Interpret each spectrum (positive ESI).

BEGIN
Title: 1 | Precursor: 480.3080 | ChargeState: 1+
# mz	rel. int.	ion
183.9815	58
255.1165	91
339.2881	269	C21H39O3+
419.2672	38
462.2969	1000	C23H45NO6P+ loss of H2O
463.2945	368
END
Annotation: Tentatively the lipid LPE 18:1 (C23H46NO7P, [M+H]+). Retention 20.8 min.

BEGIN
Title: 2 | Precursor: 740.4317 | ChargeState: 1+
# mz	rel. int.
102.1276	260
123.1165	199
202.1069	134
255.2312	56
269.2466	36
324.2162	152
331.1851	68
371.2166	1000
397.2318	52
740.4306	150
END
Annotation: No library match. Formula: undetermined. Fragments with one fitting formula: 123.1165 C9H15+, 102.1276 C6H16N+. Retention 20.8 min.

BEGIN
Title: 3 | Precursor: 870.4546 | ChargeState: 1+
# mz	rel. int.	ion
107.0489	58	C7H7O+
133.0644	139	C9H9O+
135.0800	1000	C9H11O+
173.0956	193	C12H13O+
191.1062	81	C12H15O2+
285.1476	499	C18H21O3+
307.2622	100	C20H35O2+
325.1791	614	C21H25O3+
419.2202	41	C27H31O4+
457.2361	52	C30H33O4+
569.2881	275	C36H41O6+
609.3192	238	C39H45O6+
853.4271	58	C54H61O9+ loss of NH3
END
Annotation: Ion C54H64NO9+, likely [M+NH4]+ of C54H60O9; structure open. Retention 21.0 min.
Ranked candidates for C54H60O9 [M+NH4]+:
- CC1(C)c2ccc(cc2)OCC(O)COc2ccc(cc2)C(C)(C)c2ccc(cc2)OCC(O)COc2ccc(cc2)C(C)(C)c2ccc(cc2)OCC(O)COc2ccc1cc2 16%
- CC(C)(c1ccc(O)cc1)c1ccc(OCC(O)COc2ccc(C(C)(C)c3ccc(OCC(O)COc4ccc(C(C)(C)c5ccc(OCC6CO6)cc5)cc4)cc3)cc2)cc1 (in silico) 6%
- C=C(C)c1ccccc1OCC(O)COc1ccc(C(C)(C)c2ccc(OCC(O)COc3ccc(C(C)(C)c4ccc(OCC(O)COc5ccccc5)cc4)cc3)cc2)cc1 (in silico) 3%
- other 75%

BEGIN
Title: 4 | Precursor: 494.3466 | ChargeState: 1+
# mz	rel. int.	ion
95.0854	538	C7H11+
104.1068	185
107.0854	339	C8H11+
109.1009	1000	C8H13+
121.1007	299	C9H13+
123.0806	148	C8H11O+
123.1165	781	C9H15+
125.0591	172	C7H9O2+
125.0955	143	C8H13O+
135.0799	352	C9H11O+
135.1161	217	C10H15+
137.1322	141	C10H17+
139.0750	395	C8H11O2+
149.1324	175	C11H17+
151.1481	287	C11H19+
153.0902	393	C9H13O2+
163.1476	555	C12H19+
165.1635	421	C12H21+
167.1055	144	C10H15O2+
181.1581	226	C12H21O+
184.0730	225	C9H12O4+•
191.1426	150	C13H19O+
209.1531	587	C13H21O2+
233.1528	362	C15H21O2+
251.1637	163	C15H23O3+
269.1747	189	C15H25O4+
382.2885	133
438.2739	205
END
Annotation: Ion C28H48NO6+, likely [M+NH4]+ of C28H44O6; structure open. Retention 21.1 min.

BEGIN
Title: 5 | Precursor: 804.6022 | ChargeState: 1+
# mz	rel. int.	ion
97.1008	49	C7H13+
111.1166	35
117.0907	157	C6H13O2+
131.0699	43	C6H11O3+
133.0855	1000	C6H13O3+
177.1116	263	C8H17O4+
184.0727	93
184.1690	85	C11H22NO+
221.1386	30
283.2624	54	C18H35O2+
302.1957	34
421.2260	105
503.3001	35
704.4103	48
766.5146	51
END
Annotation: Tentatively CCCCCCCCCCCCCCOCCOCCOCCOCCOCCOCCOCCOCCOCCOCCOCCOCCOCCO or a related isomer (C40H82O14, [M+NH4]+). Retention 21.4 min.
Ranked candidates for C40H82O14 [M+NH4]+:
- CCCCCCCCCCCCCCOCCOCCOCCOCCOCCOCCOCCOCCOCCOCCOCCOCCOCCO 30%
- other 70%

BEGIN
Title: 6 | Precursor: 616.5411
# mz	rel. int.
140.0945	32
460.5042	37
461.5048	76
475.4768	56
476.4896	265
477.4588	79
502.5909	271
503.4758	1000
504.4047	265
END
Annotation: Likely inorganic or metal-containing ion. This scan alone may not settle the call. Retention 21.4 min.

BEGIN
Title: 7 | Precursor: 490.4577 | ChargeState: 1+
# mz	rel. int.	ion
140.0724	40
239.1686	50
266.2328	37
351.3218	1000	C19H39N6+
352.3308	45
377.3603	118
378.3371	542
472.3866	84
473.3178	81
END
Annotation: Ion C28H56N7+, likely [M+H]+ of C28H55N7; structure open. This scan alone may not settle the call. Retention 21.5 min.

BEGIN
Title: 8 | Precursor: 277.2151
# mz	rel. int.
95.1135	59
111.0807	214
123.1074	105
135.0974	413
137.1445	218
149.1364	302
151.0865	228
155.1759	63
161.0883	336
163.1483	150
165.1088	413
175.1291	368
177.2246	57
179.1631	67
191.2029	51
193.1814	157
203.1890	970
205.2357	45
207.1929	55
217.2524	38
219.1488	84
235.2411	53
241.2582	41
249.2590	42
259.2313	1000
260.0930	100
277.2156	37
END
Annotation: Ion formula C18H29O2+; adduct and structure open. This scan alone may not settle the call. Some main peaks are unassigned, so the spectrum may be mixed. Retention 21.5 min.

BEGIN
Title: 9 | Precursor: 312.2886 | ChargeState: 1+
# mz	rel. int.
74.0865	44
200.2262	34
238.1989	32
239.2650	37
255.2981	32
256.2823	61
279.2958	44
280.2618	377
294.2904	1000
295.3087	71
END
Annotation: Ion C19H38NO2+, likely [M+H]+ of C19H37NO2; structure open. Retention 21.5 min.

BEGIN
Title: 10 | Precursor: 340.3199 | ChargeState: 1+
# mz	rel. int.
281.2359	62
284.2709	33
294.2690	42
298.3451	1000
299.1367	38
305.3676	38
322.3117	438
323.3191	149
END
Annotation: Ion formula C21H42NO2+; adduct and structure open. This scan alone may not settle the call. Some main peaks are unassigned, so the spectrum may be mixed. Retention 21.9 min.

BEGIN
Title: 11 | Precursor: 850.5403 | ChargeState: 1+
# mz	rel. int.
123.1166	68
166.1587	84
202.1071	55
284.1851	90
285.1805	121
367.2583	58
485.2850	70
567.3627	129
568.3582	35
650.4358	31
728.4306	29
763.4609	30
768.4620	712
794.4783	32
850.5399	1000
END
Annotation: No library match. Formula: undetermined. Fragments with one fitting formula: 166.1587 C11H20N+, 123.1166 C9H15+. Retention 22.0 min.

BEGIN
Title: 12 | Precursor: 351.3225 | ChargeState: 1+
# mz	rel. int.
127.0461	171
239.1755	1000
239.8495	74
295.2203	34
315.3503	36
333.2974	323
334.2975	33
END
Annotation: Ion formula probably C19H39N6+. This scan alone may not settle the call. Some main peaks are unassigned, so the spectrum may be mixed. Retention 22.2 min.

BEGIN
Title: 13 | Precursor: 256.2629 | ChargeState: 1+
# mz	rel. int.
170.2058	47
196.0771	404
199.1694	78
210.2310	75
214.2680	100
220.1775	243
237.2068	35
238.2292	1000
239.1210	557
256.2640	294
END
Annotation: Ion formula probably C16H34NO+. Retention 22.3 min.

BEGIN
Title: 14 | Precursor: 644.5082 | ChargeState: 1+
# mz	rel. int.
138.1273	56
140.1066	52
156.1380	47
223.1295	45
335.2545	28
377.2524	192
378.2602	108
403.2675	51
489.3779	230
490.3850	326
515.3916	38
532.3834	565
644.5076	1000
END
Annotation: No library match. Ranked ion formulas (unconfirmed): C36H70NO8+, score 0.62. Assuming C36H70NO8+: fragments: 532.3834 C28H54NO8+, 515.3916 C29H55O7+, 489.3779 C27H53O7+, 403.2675 C21H39O7+, 377.2524 C19H37O7+, 156.1380 C9H18NO+, 140.1066 C8H14NO+, 138.1273 C9H16N+. Retention 22.4 min.

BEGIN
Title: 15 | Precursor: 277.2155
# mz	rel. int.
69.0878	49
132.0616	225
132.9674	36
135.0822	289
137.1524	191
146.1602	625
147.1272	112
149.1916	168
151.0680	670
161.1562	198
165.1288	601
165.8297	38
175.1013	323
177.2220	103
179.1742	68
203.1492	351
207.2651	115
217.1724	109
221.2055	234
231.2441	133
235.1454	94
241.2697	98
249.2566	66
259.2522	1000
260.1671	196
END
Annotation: Ion formula C18H29O2+; adduct and structure open. This scan alone may not settle the call. Some main peaks are unassigned, so the spectrum may be mixed. Retention 22.7 min.

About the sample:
Species: Homo sapiens
Mass spectrometer: LTQ Orbitrap Velos
Run details: method: lipidomics LC-MS/MS, HSST3 column, positive mode; material: primary lung fibroblasts; time: 24 h; treatment: mock infection (control)
Data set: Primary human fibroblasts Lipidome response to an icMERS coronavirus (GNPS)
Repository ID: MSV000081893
